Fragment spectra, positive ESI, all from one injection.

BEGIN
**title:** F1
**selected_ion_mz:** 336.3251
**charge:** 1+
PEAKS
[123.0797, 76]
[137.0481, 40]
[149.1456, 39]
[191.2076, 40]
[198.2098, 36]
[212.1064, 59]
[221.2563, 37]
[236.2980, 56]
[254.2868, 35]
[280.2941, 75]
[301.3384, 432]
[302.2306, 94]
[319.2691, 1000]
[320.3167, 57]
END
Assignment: Ion formula C22H42NO+; adduct and structure open. This scan alone may not settle the call. Much of the strong signal is not assigned to this ion. tR 1849 s.

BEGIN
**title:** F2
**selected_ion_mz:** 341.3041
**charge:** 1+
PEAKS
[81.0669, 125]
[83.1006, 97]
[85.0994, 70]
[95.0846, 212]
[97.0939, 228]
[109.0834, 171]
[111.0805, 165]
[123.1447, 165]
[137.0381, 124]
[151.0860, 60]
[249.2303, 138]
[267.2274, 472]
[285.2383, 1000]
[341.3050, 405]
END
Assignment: Tentative composition C21H41O3+. Much of the strong signal is not assigned to this ion. tR 1782 s.

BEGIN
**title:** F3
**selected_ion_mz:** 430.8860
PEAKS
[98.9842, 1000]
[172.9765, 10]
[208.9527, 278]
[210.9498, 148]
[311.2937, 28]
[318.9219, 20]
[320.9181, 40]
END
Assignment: Reads as inorganic or metal-containing ion. tR 1805 s.

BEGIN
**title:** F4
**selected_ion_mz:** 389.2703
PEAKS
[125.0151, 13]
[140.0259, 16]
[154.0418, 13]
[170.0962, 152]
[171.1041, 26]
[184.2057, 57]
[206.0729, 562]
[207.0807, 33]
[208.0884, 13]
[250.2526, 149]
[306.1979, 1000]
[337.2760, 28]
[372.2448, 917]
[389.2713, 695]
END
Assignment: Ranked ion formulas (unconfirmed): C24H38ClN2+ (score 0.46, explains 100%). Losses from the precursor: NH3 to 372.2448. Small ions: 170.0962 C12H12N+. tR 1811 s.

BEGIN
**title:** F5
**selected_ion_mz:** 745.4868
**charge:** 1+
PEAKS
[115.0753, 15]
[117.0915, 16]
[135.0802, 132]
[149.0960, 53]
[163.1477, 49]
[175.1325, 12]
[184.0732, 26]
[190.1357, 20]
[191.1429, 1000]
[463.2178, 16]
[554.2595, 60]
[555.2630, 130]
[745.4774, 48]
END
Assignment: Ranked ion formulas (unconfirmed): C43H69O10+ (score 0.45, explains 77%). Small ions: 149.0960 C10H13O+. tR 1731 s.

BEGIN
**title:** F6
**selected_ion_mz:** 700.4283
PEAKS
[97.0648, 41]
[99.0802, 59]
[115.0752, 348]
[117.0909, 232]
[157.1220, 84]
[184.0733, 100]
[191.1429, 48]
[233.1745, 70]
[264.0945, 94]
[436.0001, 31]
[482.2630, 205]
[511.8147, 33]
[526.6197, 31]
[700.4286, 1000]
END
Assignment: C42H58N3O6+; most likely C42H57N3O6 as [M+H]+. No structure assigned. Class: Benzene and substituted derivatives. This ion alone may not settle the call. tR 1737 s.
Peak formulas, by exact mass: 700.4286 = C42H58N3O6+ (precursor) | 482.2630 = C27H36N3O5+ | 264.0945 = C21H12+• | 233.1745 = C12H25O4+ | 191.1429 = C13H19O+ | 184.0733 = C9H12O4+• | 157.1220 = C9H17O2+ | 117.0909 = C6H13O2+ | 115.0752 = C6H11O2+ | 99.0802 = C6H11O+ | 97.0648 = C6H9O+

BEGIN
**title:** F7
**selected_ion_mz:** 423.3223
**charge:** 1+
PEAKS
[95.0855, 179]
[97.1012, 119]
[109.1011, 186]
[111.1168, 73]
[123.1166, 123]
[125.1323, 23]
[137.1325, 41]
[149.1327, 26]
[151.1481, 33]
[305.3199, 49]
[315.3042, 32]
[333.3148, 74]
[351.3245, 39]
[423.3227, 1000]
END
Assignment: C27H44NaO2+; most likely C27H44O2 as [M+Na]+. No structure assigned. This ion alone may not settle the call. tR 1836 s.
Peak formulas, by exact mass: 423.3227 = C27H44NaO2+ (precursor) | 333.3148 = C23H41O+ loss of C4H3NaO | 315.3042 = C23H39+ loss of C4H5NaO2 | 305.3199 = C22H41+ loss of C5H3NaO2 | 151.1481 = C11H19+ | 149.1327 = C11H17+ | 137.1325 = C10H17+ | 125.1323 = C9H17+ | 123.1166 = C9H15+ | 111.1168 = C8H15+ | 109.1011 = C8H13+ | 97.1012 = C7H13+ | 95.0855 = C7H11+

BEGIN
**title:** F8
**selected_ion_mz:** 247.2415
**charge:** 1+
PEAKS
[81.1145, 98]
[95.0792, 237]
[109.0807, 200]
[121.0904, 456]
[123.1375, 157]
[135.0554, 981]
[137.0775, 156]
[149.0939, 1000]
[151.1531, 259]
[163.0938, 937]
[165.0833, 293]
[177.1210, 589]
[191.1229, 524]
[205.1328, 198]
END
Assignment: Ion formula C18H31+; adduct and structure open. This scan alone may not settle the call. Much of the strong signal is not assigned to this ion. tR 1684 s.

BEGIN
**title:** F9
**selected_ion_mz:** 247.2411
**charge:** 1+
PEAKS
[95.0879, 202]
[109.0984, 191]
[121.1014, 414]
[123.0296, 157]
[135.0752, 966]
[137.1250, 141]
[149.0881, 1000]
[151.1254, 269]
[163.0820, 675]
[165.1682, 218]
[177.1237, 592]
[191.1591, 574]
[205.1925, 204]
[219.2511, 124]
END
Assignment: Ion formula C18H31+; adduct and structure open. This scan alone may not settle the call. Much of the strong signal is not assigned to this ion. tR 1617 s.

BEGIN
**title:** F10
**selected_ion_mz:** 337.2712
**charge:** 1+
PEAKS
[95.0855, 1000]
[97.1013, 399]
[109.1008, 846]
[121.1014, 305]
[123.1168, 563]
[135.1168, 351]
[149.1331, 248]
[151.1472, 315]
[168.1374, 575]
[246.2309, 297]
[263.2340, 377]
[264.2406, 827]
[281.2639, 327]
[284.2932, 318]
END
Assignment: Small ions: 151.1472 C11H19+, 135.1168 C10H15+, 123.1168 C9H15+, 121.1014 C9H13+, 109.1008 C8H13+, 97.1013 C7H13+, 95.0855 C7H11+. tR 1678 s.

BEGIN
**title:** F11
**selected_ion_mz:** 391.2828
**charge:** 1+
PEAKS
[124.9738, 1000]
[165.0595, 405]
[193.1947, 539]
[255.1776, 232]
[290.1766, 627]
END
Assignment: Tentative composition C24H39O4+. tR 1702 s.

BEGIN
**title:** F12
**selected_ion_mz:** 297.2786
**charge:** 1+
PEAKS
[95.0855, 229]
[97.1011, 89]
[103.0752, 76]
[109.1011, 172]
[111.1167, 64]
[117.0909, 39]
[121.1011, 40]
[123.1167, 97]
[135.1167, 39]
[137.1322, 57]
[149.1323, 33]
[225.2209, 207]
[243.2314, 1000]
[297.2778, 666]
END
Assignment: Tentative composition C19H37O2+. tR 1675 s.
Chance of each structure for C19H36O2 [M+H]+: cyclobutyl pentadecanoate, CCCCCCCCCCCCCCC(=O)OC1CCC1 0.27 | something else 0.73
Peak formulas, by exact mass: 297.2778 = C19H37O2+ (precursor) | 243.2314 = C15H31O2+ loss of C4H6 | 225.2209 = C15H29O+ loss of C4H8O | 137.1322 = C10H17+ loss of C9H20O2 | 123.1167 = C9H15+ loss of C10H22O2 | 111.1167 = C8H15+ loss of C11H22O2 | 109.1011 = C8H13+ loss of C11H24O2 | 103.0752 = C5H11O2+ loss of C14H26 | 97.1011 = C7H13+ | 95.0855 = C7H11+

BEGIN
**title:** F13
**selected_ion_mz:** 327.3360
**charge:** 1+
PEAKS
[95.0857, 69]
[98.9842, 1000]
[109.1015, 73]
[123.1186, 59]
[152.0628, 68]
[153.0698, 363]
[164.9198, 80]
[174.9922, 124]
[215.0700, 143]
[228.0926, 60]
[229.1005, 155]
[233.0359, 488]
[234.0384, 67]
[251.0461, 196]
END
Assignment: Small ions: 109.1015 C8H13+, 95.0857 C7H11+. tR 1817 s.

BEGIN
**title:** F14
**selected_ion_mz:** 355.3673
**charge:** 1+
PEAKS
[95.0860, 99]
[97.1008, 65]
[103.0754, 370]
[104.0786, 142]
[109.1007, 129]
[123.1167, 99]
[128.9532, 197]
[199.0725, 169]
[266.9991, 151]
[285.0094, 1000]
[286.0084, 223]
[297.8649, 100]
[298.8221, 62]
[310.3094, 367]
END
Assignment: Reads as siloxane background ion. tR 1828 s.

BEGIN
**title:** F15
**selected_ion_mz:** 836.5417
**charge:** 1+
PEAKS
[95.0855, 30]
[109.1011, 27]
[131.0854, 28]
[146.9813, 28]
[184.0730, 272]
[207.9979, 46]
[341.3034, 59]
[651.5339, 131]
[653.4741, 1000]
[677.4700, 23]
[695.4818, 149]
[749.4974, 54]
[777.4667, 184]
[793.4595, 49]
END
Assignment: Likely the lipid PS 40:6 (C46H78NO10P, [M+H]+). tR 1852 s.
Peak formulas, by exact mass: 777.4667 = C43H70O10P+ loss of C3H9N | 695.4818 = C43H68O5P+ loss of C3H11NO5 | 341.3034 = C21H41O3+ | 184.0730 = C5H15NO4P+

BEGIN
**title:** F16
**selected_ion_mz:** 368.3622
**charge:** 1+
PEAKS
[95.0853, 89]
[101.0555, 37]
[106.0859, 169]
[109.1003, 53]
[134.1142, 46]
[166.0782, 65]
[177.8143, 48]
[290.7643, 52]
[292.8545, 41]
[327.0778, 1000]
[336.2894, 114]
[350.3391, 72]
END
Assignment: Small ions: 109.1003 C8H13+, 106.0859 C4H12NO2+, 95.0853 C7H11+. tR 1754 s.

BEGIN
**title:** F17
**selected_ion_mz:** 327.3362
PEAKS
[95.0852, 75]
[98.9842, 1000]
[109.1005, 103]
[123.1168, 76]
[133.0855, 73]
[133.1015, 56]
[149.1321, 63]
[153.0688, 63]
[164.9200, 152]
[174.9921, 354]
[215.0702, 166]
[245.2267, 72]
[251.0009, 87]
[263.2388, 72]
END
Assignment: Small ions: 123.1168 C9H15+, 109.1005 C8H13+, 95.0852 C7H11+. tR 1690 s.

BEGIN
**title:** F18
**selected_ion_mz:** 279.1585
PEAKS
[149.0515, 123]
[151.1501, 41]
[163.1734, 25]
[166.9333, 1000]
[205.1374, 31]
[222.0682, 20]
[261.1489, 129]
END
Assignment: Ion formula C16H23O4+; adduct and structure open. This scan alone may not settle the call. Much of the strong signal is not assigned to this ion. tR 1883 s.

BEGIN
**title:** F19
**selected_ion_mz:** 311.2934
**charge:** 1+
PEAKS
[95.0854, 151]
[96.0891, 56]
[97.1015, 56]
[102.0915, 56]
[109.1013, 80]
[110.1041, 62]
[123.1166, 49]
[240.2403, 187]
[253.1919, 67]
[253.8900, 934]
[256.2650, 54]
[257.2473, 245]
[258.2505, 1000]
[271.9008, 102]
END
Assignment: Ion formula C20H39O2+; adduct and structure open. This scan alone may not settle the call. Much of the strong signal is not assigned to this ion. tR 1871 s.

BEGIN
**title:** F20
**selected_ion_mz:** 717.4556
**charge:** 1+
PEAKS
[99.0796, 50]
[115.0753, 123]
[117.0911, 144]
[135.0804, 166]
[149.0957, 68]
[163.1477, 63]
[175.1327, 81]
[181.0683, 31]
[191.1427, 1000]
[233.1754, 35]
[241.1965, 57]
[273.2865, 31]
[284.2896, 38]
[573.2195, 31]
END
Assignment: Likely Antioxidant TH-1790, Cc1cc(C(C)(C)C)c(O)c(C)c1Cn1c(=O)n(Cc2c(C)cc(C(C)(C)C)c(O)c2C)c(=O)n(Cc2c(C)cc(C(C)(C)C)c(O)c2C)c1=O (C42H57N3O6, [M+NH4]+). tR 1726 s.
Chance of each structure for C42H57N3O6 [M+NH4]+: Antioxidant TH-1790, Cc1cc(C(C)(C)C)c(O)c(C)c1Cn1c(=O)n(Cc2c(C)cc(C(C)(C)C)c(O)c2C)c(=O)n(Cc2c(C)cc(C(C)(C)C)c(O)c2C)c1=O 0.77 | something else 0.23
Peak formulas, by exact mass: 191.1427 = C13H19O+ (*Cc1c(C)cc(C(C)(C)C)c(O)c1C) | 175.1327 = C9H19O3+ | 163.1477 = C12H19+ | 149.0957 = C10H13O+ | 135.0804 = C9H11O+ | 117.0911 = C6H13O2+ | 115.0753 = C6H11O2+ | 99.0796 = C6H11O+

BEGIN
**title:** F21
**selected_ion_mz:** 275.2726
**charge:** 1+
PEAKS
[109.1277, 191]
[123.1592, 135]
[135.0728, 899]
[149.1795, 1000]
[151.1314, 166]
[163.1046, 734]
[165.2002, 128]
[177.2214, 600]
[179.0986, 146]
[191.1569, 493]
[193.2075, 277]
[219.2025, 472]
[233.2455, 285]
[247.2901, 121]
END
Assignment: Ion formula C20H35+; adduct and structure open. This scan alone may not settle the call. Much of the strong signal is not assigned to this ion. tR 1765 s.

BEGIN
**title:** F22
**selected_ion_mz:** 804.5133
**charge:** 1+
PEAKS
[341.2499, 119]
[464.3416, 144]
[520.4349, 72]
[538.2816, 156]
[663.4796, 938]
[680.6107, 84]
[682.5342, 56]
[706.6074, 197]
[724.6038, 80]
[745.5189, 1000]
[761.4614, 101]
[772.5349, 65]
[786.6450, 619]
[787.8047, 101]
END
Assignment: Tentative composition C45H75NO9P+. This scan alone may not settle the call. tR 1861 s.

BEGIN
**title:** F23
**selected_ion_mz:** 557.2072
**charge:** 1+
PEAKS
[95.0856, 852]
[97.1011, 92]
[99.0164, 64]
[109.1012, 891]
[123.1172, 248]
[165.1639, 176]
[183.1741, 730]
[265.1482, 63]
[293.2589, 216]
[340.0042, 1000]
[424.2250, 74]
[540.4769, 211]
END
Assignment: Small ions: 165.1639 C12H21+, 123.1172 C9H15+, 109.1012 C8H13+, 97.1011 C7H13+, 95.0856 C7H11+. tR 1831 s.

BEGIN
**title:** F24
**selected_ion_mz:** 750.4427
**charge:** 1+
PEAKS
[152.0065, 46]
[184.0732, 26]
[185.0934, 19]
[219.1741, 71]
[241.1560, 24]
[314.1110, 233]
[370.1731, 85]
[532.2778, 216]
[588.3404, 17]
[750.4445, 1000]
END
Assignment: C44H61N3NaO6+; most likely C44H61N3O6 as [M+Na]+. No structure assigned. tR 1845 s.
Chance of each structure for C44H61N3O6 [M+Na]+: CC(C)(C)c1cc(Cn2c(=O)n(Cc3cc(C(C)(C)C)c(O)c(C(C)(C)C)c3)c(=O)n(Cc3cc(C(C)(C)C)c(O)c(C(C)(C)C)c3)c2=O)ccc1O 0.24 | CCCCc1cc(O)ccc1Cn1c(=O)n(Cc2cc(CCCC)c(O)c(CCCC)c2)c(=O)n(Cc2cc(CCCC)c(O)c(CCCC)c2)c1=O 0.03 | something else 0.73
Peak formulas, by exact mass: 750.4445 = C44H61N3NaO6+ (precursor) | 370.1731 = C18H25N3NaO4+ | 314.1110 = C14H17N3NaO4+ | 241.1560 = C15H22NaO+ | 219.1741 = C15H23O+ | 185.0934 = C11H14NaO+ | 184.0732 = C10H11NNaO+ | 152.0065 = C3H3N3NaO3+

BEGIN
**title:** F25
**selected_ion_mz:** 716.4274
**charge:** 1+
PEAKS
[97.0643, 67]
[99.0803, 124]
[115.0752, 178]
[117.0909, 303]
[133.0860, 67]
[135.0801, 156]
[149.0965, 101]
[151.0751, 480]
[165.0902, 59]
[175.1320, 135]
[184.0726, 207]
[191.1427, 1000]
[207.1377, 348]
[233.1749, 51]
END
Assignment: Tentative composition C42H58N3O7+. tR 1656 s.
Chance of each structure for C42H57N3O7 [M+H]+: Cc1cc(C(C)(C)C)c(O)c(C)c1Cn1c(=O)n(Cc2c(C)cc(C(C)(C)C)c(O)c2C)c(=O)n(Cc2c(C)c(O)c(C(C)(C)C)c(O)c2C)c1=O (in silico) 0.16 | something else 0.84
Peak formulas, by exact mass: 233.1749 = C12H25O4+ | 207.1377 = C13H19O2+ | 191.1427 = C13H19O+ | 184.0726 = C9H12O4+• | 175.1320 = C9H19O3+ | 165.0902 = C10H13O2+ | 151.0751 = C9H11O2+ | 149.0965 = C10H13O+ | 135.0801 = C9H11O+ | 117.0909 = C6H13O2+ | 115.0752 = C6H11O2+ | 99.0803 = C6H11O+ | 97.0643 = C6H9O+

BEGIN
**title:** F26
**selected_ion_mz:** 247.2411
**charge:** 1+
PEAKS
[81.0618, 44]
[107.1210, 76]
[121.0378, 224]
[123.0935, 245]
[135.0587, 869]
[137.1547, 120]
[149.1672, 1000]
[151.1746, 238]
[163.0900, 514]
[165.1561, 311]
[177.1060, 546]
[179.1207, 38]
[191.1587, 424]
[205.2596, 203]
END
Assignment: Ion formula C18H31+; adduct and structure open. This scan alone may not settle the call. Much of the strong signal is not assigned to this ion. tR 1811 s.

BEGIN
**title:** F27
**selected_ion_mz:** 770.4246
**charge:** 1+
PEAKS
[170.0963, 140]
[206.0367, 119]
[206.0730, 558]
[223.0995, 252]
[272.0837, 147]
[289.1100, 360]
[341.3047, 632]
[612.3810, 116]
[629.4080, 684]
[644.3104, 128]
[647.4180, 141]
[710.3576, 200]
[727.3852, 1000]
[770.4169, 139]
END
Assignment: Losses from the precursor: C2H8NO4P to 629.4080. Small ions: 170.0963 C12H12N+. tR 1854 s.

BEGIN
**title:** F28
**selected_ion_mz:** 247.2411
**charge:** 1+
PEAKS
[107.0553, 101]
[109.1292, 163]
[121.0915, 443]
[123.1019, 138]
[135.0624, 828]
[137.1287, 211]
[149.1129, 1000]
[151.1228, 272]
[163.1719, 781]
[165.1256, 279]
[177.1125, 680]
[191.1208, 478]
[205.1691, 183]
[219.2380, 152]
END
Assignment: Ion formula C18H31+; adduct and structure open. This scan alone may not settle the call. Much of the strong signal is not assigned to this ion. tR 1751 s.

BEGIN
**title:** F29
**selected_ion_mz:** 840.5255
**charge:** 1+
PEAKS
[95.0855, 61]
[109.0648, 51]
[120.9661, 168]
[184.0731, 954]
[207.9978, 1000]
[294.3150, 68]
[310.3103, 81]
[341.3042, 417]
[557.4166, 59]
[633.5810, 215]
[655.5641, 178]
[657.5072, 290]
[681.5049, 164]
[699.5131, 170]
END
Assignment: Small ions: 109.0648 C7H9O+, 95.0855 C7H11+. tR 1861 s.

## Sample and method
Sample origin: Mus musculus
Instrument: LTQ Orbitrap Velos
Extract: MPLEx chloroform/methanol, lipid phase
Material: brain cortex
Treatment: West Nile virus E218A mutant
Strain: C57BL/6J
Method: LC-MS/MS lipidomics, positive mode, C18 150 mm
Time: 6 days
Project: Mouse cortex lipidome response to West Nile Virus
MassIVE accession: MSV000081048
